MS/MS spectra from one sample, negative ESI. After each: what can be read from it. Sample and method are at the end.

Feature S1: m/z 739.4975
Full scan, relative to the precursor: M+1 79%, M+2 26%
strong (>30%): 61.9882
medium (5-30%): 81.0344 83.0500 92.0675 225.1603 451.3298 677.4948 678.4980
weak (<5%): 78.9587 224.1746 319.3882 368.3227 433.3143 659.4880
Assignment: No confident match or formula. tR 478 s. Collision energy 77.

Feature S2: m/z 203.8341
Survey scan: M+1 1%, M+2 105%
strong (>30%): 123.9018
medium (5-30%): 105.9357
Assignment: Reads as inorganic or metal-containing ion. Estimated probability 0.80. tR 479 s. Collision energy 77.

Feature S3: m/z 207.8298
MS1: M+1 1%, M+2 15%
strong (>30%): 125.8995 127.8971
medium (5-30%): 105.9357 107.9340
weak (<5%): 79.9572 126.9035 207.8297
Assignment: Reads as inorganic or metal-containing ion. Estimated probability 0.80. tR 480 s. Collision energy 77.

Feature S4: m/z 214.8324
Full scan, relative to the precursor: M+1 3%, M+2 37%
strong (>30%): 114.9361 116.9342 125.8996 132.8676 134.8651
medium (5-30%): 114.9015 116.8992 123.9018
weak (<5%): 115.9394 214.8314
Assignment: Reads as inorganic or metal-containing ion. Estimated probability 0.80. tR 480 s. Collision energy 77.

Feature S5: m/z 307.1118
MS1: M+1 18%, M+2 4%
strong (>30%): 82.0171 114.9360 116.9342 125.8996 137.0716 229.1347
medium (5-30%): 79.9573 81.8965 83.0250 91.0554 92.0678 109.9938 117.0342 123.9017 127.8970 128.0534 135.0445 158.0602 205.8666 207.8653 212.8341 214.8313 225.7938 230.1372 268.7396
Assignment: Tentative composition C15H19N2O3S-. This spectrum alone may not be enough to confirm it. Some main peaks are unassigned, so the spectrum may be mixed. tR 480 s. Collision energy 77.

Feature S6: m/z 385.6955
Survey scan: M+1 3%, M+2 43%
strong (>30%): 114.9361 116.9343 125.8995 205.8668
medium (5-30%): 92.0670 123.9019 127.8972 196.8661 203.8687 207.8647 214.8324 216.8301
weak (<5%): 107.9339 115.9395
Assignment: Reads as inorganic or metal-containing ion. Estimated probability 0.80. tR 481 s. Collision energy 77.

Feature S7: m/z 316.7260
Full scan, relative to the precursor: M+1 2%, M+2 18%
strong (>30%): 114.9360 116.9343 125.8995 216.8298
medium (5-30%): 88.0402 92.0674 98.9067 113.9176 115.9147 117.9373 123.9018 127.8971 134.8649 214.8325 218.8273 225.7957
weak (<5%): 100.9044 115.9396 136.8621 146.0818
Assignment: Reads as inorganic or metal-containing ion. Estimated probability 0.80. tR 481 s. Collision energy 77.

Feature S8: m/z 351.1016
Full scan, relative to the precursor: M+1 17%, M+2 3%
strong (>30%): 82.0171 [C3H2N2O-•] 92.0676 137.0717 [C7H9N2O-] 229.1343 [C14H17N2O- loss of C2H2O4S]
medium (5-30%): 60.9928 [CHO3-] 66.0094 71.0595 83.0253 [C3H3N2O-] 117.0342 [C8H5O-] 135.0445 [C8H7O2-] 230.1372 285.2791
Assignment: C16H19N2O5S-; most likely C16H20N2O5S as [M-H]-. No structure assigned. Estimated probability 0.81. tR 481 s. Collision energy 77.
Structure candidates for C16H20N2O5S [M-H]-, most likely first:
  Benzylpenicilloic acid, CC1(C)SC(C(NC(=O)Cc2ccccc2)C(=O)O)NC1C(=O)O, p=43%
  CC1(C)C(C(=O)O)N2C(=O)C(NC(=O)Cc3ccccc3)C2[SH]1O, p=8%
  CC(C)(S)C(NC=C(NC(=O)Cc1ccccc1)C(=O)O)C(=O)O, p=5%
  other, p=44%

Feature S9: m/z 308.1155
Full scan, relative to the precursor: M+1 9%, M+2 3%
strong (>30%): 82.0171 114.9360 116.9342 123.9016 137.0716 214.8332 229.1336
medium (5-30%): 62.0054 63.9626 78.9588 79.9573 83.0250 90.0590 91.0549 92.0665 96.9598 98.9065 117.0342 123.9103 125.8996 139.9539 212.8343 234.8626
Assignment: Not annotated. tR 481 s. Collision energy 77.

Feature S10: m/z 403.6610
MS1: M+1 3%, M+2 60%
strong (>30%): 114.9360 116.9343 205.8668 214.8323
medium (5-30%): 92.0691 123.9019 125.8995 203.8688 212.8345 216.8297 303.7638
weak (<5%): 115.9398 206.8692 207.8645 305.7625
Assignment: Reads as inorganic or metal-containing ion. Estimated probability 0.80. tR 481 s. Collision energy 77.

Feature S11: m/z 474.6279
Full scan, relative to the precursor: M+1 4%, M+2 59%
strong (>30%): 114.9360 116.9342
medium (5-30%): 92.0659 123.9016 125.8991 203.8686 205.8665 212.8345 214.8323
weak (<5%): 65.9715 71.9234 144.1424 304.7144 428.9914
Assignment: Reads as inorganic or metal-containing ion. Estimated probability 0.80. tR 481 s. Collision energy 77.

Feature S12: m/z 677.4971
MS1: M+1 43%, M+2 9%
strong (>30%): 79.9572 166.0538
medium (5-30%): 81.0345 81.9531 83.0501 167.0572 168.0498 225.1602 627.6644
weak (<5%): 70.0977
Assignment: No confident match or formula. tR 482 s. Collision energy 77.

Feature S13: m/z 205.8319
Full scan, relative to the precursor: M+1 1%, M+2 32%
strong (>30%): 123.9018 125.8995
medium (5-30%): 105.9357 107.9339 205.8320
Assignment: Reads as inorganic or metal-containing ion. Estimated probability 0.80. tR 483 s. Collision energy 77.

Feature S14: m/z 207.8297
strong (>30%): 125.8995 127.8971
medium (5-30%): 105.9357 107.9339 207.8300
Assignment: Reads as inorganic or metal-containing ion. Estimated probability 0.80. tR 483 s. Collision energy 77.

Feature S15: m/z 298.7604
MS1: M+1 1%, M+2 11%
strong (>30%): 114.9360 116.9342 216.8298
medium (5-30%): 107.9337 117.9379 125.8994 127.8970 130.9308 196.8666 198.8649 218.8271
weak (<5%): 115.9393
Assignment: Reads as inorganic or metal-containing ion. Estimated probability 0.80. tR 484 s. Collision energy 77.

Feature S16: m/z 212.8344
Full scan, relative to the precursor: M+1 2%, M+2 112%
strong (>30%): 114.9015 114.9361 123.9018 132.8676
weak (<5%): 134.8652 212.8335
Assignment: Reads as inorganic or metal-containing ion. Estimated probability 0.80. tR 484 s. Collision energy 77.

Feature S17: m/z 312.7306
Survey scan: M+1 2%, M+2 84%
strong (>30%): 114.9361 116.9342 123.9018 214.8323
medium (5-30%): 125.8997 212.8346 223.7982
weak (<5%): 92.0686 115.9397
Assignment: Reads as inorganic or metal-containing ion. Estimated probability 0.80. tR 484 s. Collision energy 77.

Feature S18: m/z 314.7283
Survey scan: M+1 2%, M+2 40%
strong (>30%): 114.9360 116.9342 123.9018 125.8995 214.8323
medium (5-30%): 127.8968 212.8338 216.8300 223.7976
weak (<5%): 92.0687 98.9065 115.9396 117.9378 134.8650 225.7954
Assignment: Reads as inorganic or metal-containing ion. Estimated probability 0.80. tR 485 s. Collision energy 77.

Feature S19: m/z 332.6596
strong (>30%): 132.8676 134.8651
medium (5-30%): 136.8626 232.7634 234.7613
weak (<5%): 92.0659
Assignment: Reads as inorganic or metal-containing ion. Estimated probability 0.80. tR 485 s. Collision energy 77.

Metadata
Mass spectrometer: Thermo Q Exactive Orbitrap
Run type: pooled QC
Method: MS/MS negative mode
Sample: material: Cultured cells; chromatography: HILIC; SeQuant ZIC-pHILIC (150 x 4.2 mm, 5 um)
Data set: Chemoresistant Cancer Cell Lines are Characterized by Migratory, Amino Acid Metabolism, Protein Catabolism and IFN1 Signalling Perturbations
